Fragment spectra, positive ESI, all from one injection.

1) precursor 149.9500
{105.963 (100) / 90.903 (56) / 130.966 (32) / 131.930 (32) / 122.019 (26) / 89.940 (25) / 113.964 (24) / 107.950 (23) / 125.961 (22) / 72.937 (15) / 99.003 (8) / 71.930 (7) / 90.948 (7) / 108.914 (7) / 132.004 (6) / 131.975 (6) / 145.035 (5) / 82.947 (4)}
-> Likely inorganic or metal-containing ion. Confidence 0.80. RT = 9.1 min

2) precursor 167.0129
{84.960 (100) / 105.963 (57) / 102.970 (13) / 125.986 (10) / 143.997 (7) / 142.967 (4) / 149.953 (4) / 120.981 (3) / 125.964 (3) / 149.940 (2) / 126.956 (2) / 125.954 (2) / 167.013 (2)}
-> Likely inorganic or metal-containing ion. Confidence 0.80. RT = 9.2 min

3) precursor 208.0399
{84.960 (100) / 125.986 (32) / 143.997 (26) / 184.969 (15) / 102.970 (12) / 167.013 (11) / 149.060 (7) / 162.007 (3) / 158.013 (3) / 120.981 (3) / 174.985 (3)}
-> Reads as calcium adduct ion (CaC7H10N3O2+). Confidence 0.66. RT = 9.2 min

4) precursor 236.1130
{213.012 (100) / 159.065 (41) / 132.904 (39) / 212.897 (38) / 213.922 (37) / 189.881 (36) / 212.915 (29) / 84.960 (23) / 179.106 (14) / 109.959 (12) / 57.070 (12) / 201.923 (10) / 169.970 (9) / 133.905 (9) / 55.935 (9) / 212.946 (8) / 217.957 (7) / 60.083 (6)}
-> Ion formula C9H18NO6+; adduct and structure open. Some main peaks are unassigned, so the spectrum may be mixed. RT = 9.3 min

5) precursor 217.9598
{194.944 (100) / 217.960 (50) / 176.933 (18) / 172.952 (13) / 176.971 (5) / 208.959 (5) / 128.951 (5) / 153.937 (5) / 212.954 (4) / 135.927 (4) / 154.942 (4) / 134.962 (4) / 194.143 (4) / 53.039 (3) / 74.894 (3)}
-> Likely inorganic or metal-containing ion. Confidence 0.80. RT = 9.3 min

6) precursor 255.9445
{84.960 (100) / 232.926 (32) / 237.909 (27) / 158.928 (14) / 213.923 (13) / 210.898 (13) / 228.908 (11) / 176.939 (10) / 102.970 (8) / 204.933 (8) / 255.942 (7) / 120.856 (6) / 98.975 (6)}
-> Likely inorganic or metal-containing ion. Confidence 0.80. RT = 9.4 min

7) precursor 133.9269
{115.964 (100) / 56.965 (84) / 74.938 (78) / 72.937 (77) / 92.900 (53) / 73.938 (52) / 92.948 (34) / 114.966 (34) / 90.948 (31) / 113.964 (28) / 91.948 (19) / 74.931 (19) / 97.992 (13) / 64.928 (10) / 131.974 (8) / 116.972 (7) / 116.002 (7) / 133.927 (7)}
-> Likely inorganic or metal-containing ion. Confidence 0.80. RT = 9.4 min

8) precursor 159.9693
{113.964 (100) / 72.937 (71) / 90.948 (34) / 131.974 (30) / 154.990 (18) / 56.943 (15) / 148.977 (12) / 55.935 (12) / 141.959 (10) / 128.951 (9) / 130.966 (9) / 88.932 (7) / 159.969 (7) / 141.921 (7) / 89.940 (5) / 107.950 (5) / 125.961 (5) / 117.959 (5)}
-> Likely inorganic or metal-containing ion. Confidence 0.80. RT = 9.6 min

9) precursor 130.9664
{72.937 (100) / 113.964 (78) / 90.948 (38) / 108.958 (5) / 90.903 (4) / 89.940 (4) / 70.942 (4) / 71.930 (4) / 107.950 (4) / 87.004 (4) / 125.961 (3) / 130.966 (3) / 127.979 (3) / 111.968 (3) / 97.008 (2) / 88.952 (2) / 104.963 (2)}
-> Likely inorganic or metal-containing ion. Confidence 0.80. RT = 9.6 min

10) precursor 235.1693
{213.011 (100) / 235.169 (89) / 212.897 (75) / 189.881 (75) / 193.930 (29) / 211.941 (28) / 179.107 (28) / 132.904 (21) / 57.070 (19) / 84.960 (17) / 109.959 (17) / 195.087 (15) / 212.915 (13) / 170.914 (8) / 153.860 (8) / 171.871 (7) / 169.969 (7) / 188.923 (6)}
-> Tentative composition C15H23O2+. This spectrum alone may not be enough to confirm it. Some main peaks are unassigned, so the spectrum may be mixed. RT = 9.9 min

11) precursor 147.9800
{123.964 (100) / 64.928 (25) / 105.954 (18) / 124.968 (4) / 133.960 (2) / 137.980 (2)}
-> Likely inorganic or metal-containing ion. Confidence 0.80. RT = 9.9 min

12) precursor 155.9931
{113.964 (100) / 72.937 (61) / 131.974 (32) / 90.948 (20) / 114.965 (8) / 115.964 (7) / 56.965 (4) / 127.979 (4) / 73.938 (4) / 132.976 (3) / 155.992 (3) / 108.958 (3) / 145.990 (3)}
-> Likely inorganic or metal-containing ion. Confidence 0.80. RT = 10.0 min

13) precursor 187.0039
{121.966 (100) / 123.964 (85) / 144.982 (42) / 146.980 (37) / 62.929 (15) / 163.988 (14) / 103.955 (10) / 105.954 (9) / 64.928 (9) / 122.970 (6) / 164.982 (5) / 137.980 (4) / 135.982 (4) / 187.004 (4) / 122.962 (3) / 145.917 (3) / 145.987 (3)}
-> Likely inorganic or metal-containing ion. Confidence 0.80. RT = 10.0 min

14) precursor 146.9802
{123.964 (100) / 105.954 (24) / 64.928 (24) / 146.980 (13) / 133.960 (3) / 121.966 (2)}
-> Reads as magnesium adduct ion (MgC2H4N2O2Cl+). Confidence 0.69. RT = 10.1 min

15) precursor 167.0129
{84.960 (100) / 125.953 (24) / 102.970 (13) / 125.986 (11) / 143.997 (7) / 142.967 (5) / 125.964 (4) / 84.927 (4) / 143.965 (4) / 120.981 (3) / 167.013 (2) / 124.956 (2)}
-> Likely inorganic or metal-containing ion. Confidence 0.80. RT = 10.2 min

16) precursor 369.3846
{324.326 (100) C21H42NO+ loss of C2H7N / 369.385 (60) C23H49N2O+ (precursor) / 325.330 (9) / 86.095 (3) / 71.084 (2)}
-> Tentatively Stearamidopropyl dimethylamine, CCCCCCCCCCCCCCCCCC(=O)NCCCN(C)C or a related isomer (C23H48N2O, [M+H]+). Class: Fatty Acyls. Confidence 0.52. RT = 10.3 min.
Ranked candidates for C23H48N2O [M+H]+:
- Stearamidopropyl dimethylamine, CCCCCCCCCCCCCCCCCC(=O)NCCCN(C)C, p=0.46
- N-[3-(dimethylamino)propyl]-16-methylheptadecanamide, CC(C)CCCCCCCCCCCCCCC(=O)NCCCN(C)C, p=0.03
- none of these, p=0.51

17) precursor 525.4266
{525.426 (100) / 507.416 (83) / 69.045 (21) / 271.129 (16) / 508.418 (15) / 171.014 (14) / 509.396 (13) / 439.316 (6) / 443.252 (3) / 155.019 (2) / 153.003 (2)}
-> Tentative formulas, best first: C30H57N2O5+ 0.79. Top candidate: [M+H]+ of C30H56N2O5. Assuming C30H57N2O5+: fragments: 509.396 C29H53N2O5+, 507.416 C30H55N2O4+, 439.316 C24H43N2O5+, 271.129 C12H19N2O5+, 69.045 C3H5N2+. Neutral losses: H2O to 507.416. RT = 10.4 min

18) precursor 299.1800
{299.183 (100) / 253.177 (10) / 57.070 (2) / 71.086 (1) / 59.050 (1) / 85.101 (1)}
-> Fragments with one fitting formula: 85.101 C6H13+, 71.086 C5H11+, 59.050 C3H7O+, 57.070 C4H9+. RT = 10.5 min

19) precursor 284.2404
{284.240 (100) C17H34NS+ (precursor) / 116.053 (41) C5H10NS+ / 75.026 (11) C3H7S+ / 93.037 (10) / 134.063 (5) / 57.070 (5) C4H9+ / 60.081 (3) C3H10N+ / 95.085 (2) C7H11+ / 85.101 (2) / 91.057 (2) / 89.060 (2) / 69.070 (2) / 109.101 (2) / 73.047 (1) / 81.070 (1)}
-> Tentative composition C17H34NS+. Confidence 0.52. RT = 10.5 min

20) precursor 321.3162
{321.317 (100) C22H41O+ (precursor) / 69.070 (62) C5H9+ / 83.086 (59) C6H11+ / 97.101 (52) C7H13+ / 95.086 (47) C7H11+ / 81.070 (40) C6H9+ / 109.101 (39) C8H13+ / 303.304 (29) C22H39+ loss of H2O / 57.070 (28) C4H9+ / 135.117 (24) C10H15+ / 55.055 (24) C4H7+ / 111.117 (23) C8H15+ / 67.055 (22) C5H7+ / 121.101 (22) C9H13+ / 123.117 (22) C9H15+ / 71.086 (21) C5H11+ / 151.112 (14) C10H15O+ / 274.853 (12)}
-> Ion C22H41O+, likely [M+H-H2O]+ of C22H42O2; structure open. Class: Fatty Acyls. Confidence 0.85. RT = 10.5 min

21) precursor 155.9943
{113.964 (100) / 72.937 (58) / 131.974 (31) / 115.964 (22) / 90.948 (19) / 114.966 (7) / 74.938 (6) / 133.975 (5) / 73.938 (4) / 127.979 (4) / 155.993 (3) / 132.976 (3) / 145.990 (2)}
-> Likely inorganic or metal-containing ion. Confidence 0.80. RT = 10.5 min

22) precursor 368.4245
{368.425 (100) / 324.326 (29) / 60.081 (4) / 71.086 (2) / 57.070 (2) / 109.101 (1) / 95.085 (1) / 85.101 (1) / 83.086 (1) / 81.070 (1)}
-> Tentative composition C25H54N+. RT = 10.6 min

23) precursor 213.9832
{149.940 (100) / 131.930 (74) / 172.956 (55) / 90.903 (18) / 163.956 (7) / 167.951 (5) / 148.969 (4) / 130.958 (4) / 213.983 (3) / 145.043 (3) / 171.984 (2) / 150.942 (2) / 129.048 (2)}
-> Likely inorganic or metal-containing ion. Confidence 0.80. RT = 10.6 min

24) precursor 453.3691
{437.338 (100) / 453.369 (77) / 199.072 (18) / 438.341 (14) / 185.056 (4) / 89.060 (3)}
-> Tentative formulas, best first: C26H49N2O4+ 0.80. Top candidate: [M+H]+ of C26H48N2O4. Assuming C26H49N2O4+: main product ions: 437.338 C25H45N2O4+, 199.072 C8H11N2O4+. RT = 10.6 min

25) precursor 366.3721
{366.373 (100) C24H48NO+ (precursor) / 97.101 (98) C7H13+ / 83.086 (96) C6H11+ / 57.070 (84) C4H9+ / 69.070 (76) C5H9+ / 95.086 (66) C7H11+ / 71.086 (63) C5H11+ / 349.347 (54) C24H45O+ loss of NH3 / 81.070 (51) C6H9+ / 109.101 (46) C8H13+ / 135.117 (45) C10H15+ / 111.117 (42) C8H15+ / 85.101 (37) C6H13+ / 331.335 (35) C24H43+ loss of H2O + NH3 / 89.060 (33) / 114.091 (33) C6H12NO+ / 149.133 (31) C11H17+ / 121.101 (30) C9H13+}
-> Ion C24H48NO+, likely [M+H]+ of C24H47NO; structure open. Class: Fatty Acyls. Confidence 0.95. RT = 10.6 min

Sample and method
Mass spectrometer: Q Exactive
Study design: Mouse serum metabolomics comparing sleep-deprived mice with controls. Serum was collected at necropsy and analysed by untargeted LC-MS/MS in positive mode.
Run type: blank
Method: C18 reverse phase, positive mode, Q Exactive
Title: ONR Primary - plasma
